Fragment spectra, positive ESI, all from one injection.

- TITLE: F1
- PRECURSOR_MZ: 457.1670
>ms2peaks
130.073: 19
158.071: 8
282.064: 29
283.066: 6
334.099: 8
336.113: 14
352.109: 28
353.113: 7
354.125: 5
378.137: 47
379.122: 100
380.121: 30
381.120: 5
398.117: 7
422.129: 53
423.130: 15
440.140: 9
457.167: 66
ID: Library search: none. Formula candidates: C20H23FN8O2P+, score 0.80; C21H25N6O4S+, score 0.16. Top candidate: [M+H]+ of C20H22FN8O2P. Under C20H23FN8O2P+: fragment formulas: 440.140 C20H20FN7O2P+, 398.117 C19H18FN5O2P+, 354.125 C13H18FN7O2P+, 352.109 C13H16FN7O2P+. Losses from the precursor: H2O + NH3 to 422.129. Observed at 208 s.

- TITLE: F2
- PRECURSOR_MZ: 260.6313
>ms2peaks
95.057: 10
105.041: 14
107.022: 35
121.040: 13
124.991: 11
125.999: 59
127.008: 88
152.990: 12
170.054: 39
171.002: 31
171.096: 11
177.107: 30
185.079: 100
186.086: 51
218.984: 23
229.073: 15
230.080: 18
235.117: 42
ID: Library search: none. No formula scored well. Observed at 215 s.

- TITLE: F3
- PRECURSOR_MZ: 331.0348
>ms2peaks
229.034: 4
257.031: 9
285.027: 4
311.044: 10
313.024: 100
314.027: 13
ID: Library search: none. Formula candidates: C16H6F3N2O3+, score 0.78; C13H16ClN2O2S2+, score 0.13. Top candidate: [M+H]+ of C16H5F3N2O3. Losses from the precursor: H2O to 313.024. Observed at 204 s.

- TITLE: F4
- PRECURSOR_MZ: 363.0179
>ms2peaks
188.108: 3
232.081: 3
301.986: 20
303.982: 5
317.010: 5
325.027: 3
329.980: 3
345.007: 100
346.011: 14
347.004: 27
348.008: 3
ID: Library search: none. Formula candidates: C15H6F3N4O2S+, score 0.33. Losses from the precursor: H2O to 345.007. Observed at 217 s.

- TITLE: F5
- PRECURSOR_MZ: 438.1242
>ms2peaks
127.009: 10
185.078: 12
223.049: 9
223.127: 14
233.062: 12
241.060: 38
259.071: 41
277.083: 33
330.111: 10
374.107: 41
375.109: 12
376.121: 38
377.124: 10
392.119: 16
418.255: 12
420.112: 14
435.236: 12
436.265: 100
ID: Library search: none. No formula scored well. Losses from the precursor: H2O to 420.112, CH2O2 to 392.119, CH2O2 + H2O to 374.107. Observed at 203 s.

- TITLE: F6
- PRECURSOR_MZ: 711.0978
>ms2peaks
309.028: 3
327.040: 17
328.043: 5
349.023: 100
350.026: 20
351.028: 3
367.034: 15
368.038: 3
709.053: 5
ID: Ion formula probably C34H24NaO16+. Observed at 212 s.

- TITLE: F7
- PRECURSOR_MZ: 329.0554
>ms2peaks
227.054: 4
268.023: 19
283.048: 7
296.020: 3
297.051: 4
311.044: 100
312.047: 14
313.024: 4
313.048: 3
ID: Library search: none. Formula candidates: C17H8F3N2O2+, score 0.77; C12H14N2O7P+, score 0.17. Top candidate: [M+H]+ of C17H7F3N2O2. Under C17H8F3N2O2+: fragments: 311.044 C17H6F3N2O+, 283.048 C16H6F3N2+. Losses from the precursor: H2O to 311.044. Observed at 209 s.

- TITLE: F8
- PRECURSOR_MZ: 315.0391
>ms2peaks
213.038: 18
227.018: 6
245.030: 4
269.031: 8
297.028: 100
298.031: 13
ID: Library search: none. Formula candidates: C11H12FN4O2S2+, score 0.13. Losses from the precursor: H2O to 297.028. Observed at 218 s.

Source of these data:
Species: Cortinarius croceus
MS platform: impact HD
Extract: methanol
Material: mushroom fruiting body tissue
Setting: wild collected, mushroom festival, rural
Title: Mount Pisgah Mushrooms 2019 Samples
